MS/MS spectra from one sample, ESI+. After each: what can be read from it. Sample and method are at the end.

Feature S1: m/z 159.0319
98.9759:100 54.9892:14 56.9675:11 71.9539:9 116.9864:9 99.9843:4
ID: Likely inorganic or metal-containing ion. (p = 0.80). It comes off at 8 s.

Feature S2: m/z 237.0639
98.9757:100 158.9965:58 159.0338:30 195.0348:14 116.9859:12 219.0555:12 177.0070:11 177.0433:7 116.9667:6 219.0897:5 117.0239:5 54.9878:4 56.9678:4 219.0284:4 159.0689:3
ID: Formula candidates: C6H13N4O4S+ 0.36. It comes off at 9 s.

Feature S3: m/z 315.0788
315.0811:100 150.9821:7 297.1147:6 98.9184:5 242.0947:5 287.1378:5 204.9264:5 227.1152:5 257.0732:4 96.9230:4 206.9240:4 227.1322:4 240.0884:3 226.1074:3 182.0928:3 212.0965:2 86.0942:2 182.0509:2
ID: Best ion formula, uncertain: C10H16N2NaO8+. This ion alone may not settle the call. It comes off at 21 s.

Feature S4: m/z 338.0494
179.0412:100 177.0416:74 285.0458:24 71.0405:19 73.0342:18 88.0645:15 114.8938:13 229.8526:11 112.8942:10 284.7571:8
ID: Formula candidates: C18H12NO4S+ 0.08. It comes off at 21 s.

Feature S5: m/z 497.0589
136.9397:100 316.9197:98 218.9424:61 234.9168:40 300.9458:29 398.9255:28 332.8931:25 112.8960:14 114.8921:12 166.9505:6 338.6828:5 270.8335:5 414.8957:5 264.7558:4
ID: Likely inorganic or metal-containing ion. (p = 0.80). It comes off at 22 s.

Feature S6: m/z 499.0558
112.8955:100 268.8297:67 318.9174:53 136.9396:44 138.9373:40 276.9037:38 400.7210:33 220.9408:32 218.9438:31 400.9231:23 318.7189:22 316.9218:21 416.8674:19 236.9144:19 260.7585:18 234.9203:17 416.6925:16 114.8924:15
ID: Likely inorganic or metal-containing ion. (p = 0.80). It comes off at 22 s.

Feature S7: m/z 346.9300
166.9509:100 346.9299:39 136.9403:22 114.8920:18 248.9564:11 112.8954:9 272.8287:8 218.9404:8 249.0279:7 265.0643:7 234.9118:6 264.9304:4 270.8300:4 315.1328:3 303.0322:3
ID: Likely inorganic or metal-containing ion. (p = 0.80). It comes off at 24 s.

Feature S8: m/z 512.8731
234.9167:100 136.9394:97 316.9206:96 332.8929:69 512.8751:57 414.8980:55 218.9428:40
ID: Likely inorganic or metal-containing ion. (p = 0.80). It comes off at 25 s.

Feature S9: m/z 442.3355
425.3105:100[C21H45O8+ (NH3 lost)] 442.3376:72[C21H48NO8+ precursor] 175.1333:13[C9H19O3+] 117.0921:9[C6H13O2+] 59.0521:9 233.1725:7 405.9591:6 291.2198:6 407.2819:5 219.1735:5[C15H23O+] 425.2617:3
ID: Likely PPG (7), CC(O)COC(C)COC(C)COC(C)COC(C)COC(C)COC(C)CO or a close isomer (C21H44O8, [M+NH4]+). Class: Organooxygen compounds. (p = 0.77). It comes off at 32 s.
Chance of each structure for C21H44O8 [M+NH4]+: PPG (7), CC(O)COC(C)COC(C)COC(C)COC(C)COC(C)COC(C)CO: 0.41; CC(O)COCC(C)OCC(C)OCC(C)OCC(C)OCC(C)OCC(C)O: 0.07; OCCCOCCCOCCCOCCCOCCCOCCCOCCCO: 0.06; other: 0.46

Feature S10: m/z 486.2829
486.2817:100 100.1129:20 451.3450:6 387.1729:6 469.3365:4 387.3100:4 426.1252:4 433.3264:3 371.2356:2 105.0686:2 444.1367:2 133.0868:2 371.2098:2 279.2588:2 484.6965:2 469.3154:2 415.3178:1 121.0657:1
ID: By mass alone: 133.0868 C6H13O3+, 121.0657 C8H9O+, 100.1129 C6H14N+. It comes off at 33 s.

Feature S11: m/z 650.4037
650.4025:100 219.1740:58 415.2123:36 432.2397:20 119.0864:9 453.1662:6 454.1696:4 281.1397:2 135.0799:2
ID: By mass alone: 119.0864 C9H11+. Formula candidates: C39H56NO7+ 0.15. It comes off at 38 s.

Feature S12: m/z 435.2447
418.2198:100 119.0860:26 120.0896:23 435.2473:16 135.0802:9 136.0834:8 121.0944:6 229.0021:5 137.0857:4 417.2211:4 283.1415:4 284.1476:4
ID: Precursor loses NH3 to 418.2198. By mass alone: 119.0860 C9H11+. Formula candidates: C18H35N4O8+ 0.42; C21H36N2NaO6+ 0.16. It comes off at 40 s.

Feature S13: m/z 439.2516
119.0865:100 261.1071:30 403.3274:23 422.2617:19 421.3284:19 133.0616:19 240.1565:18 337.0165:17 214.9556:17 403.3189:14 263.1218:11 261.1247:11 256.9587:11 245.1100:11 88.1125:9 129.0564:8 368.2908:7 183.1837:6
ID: By mass alone: 119.0865 C9H11+, 88.1125 C5H14N+. It comes off at 58 s.

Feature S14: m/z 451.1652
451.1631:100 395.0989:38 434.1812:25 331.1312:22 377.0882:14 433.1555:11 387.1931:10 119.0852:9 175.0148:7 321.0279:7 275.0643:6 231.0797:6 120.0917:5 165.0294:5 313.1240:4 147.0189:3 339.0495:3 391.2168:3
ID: Precursor loses H2O to 433.1555. By mass alone: 119.0852 C9H11+. It comes off at 59 s.

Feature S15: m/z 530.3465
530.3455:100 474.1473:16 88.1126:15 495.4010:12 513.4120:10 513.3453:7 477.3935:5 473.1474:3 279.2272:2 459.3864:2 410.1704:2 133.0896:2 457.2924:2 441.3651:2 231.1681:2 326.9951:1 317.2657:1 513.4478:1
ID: By mass alone: 88.1126 C5H14N+. It comes off at 61 s.

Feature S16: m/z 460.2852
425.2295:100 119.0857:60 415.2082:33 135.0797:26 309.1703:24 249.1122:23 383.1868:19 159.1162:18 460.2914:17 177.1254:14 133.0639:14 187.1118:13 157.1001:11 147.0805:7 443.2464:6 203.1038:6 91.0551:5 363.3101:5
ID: By mass alone: 119.0857 C9H11+, 91.0551 C7H7+. It comes off at 62 s.

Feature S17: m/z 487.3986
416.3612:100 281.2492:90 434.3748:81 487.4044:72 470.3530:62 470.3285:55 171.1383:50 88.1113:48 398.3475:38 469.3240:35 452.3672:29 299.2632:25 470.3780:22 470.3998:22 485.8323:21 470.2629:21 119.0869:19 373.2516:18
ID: By mass alone: 88.1113 C5H14N+. It comes off at 63 s.

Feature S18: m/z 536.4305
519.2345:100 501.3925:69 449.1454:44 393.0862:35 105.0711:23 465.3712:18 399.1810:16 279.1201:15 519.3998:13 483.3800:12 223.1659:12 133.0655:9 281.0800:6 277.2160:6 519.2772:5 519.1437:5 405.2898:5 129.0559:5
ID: Best ion formula, uncertain: C32H58NO5+. A better scan would help confirm this. It comes off at 66 s.

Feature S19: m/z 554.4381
519.4050:100[C32H55O5+ (H2O + NH3 lost)] 537.4124:76[C32H57O6+ (NH3 lost)] 481.1782:66 501.3943:54[C32H53O4+ (2 H2O + NH3 lost)] 554.4393:38[C32H60NO6+ precursor] 425.1154:33 483.3837:19[C32H51O3+ (H9NO3 lost)] 371.1052:17 389.3458:14 355.0749:11 279.2330:10[C18H31O2+] 537.1445:10 373.2755:8 343.2640:8 275.2775:7 391.2839:6 391.3537:6 243.1719:6
ID: Likely formula C32H56O6 ([M+NH4]+, ion C32H60NO6+). (p = 0.79). It comes off at 67 s.
Chance of each structure for C32H56O6 [M+NH4]+: CCOC(=O)CCC1(C)C(C(C)(O)CO)CCC2(C)C1CCC1C(C3(C)CCC(C(C)(C)O)O3)CCC12C: 0.11; C=CC=CC(C)C(O)C(C)C1CCC(C)CC(C)C(O)C(C)C=CC(O)CC(O)C(C)CCCCC(=O)O1: 0.04; other: 0.85

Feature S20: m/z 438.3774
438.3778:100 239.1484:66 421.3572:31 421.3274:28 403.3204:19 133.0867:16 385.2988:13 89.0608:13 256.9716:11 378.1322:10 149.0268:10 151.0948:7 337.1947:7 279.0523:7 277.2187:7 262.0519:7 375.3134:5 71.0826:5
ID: Composition C23H52NO6+; not identified further. A better scan would help confirm this. It comes off at 71 s.

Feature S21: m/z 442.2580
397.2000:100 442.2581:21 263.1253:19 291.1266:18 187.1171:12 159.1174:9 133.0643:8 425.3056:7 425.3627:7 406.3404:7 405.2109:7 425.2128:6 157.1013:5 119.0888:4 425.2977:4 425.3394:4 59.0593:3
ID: Precursor loses C2H7N to 397.2000. By mass alone: 159.1174 C12H15+, 157.1013 C12H13+. It comes off at 71 s.

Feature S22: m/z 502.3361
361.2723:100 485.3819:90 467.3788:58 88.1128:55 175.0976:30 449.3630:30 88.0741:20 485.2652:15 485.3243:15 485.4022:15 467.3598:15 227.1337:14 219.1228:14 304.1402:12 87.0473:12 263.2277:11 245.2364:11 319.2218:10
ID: Best ion formula, uncertain: C26H48NO8+. This spectrum alone may not be enough to confirm it. It comes off at 71 s.

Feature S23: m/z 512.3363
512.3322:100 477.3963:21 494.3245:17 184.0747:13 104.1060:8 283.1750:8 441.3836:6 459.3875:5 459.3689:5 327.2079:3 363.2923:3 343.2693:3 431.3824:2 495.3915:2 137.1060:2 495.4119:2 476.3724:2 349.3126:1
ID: Composition C24H51NO8P+; not identified further. A better scan would help confirm this. It comes off at 72 s.

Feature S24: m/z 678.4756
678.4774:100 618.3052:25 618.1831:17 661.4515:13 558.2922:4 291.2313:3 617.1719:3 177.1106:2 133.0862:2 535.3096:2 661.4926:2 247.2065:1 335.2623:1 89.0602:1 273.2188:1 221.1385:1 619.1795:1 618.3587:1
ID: Composition C35H68NO11+; not identified further. It comes off at 79 s.

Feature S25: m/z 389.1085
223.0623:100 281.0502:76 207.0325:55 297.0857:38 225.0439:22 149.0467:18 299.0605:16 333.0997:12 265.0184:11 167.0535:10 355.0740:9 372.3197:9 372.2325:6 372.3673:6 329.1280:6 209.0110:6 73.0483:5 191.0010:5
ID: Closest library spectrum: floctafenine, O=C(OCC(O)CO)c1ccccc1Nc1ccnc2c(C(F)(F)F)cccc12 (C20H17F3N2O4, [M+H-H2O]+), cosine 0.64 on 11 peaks; too weak to name it. It comes off at 83 s.

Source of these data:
Run type: pooled QC
Method: reversed phase LC-QTOF
Title: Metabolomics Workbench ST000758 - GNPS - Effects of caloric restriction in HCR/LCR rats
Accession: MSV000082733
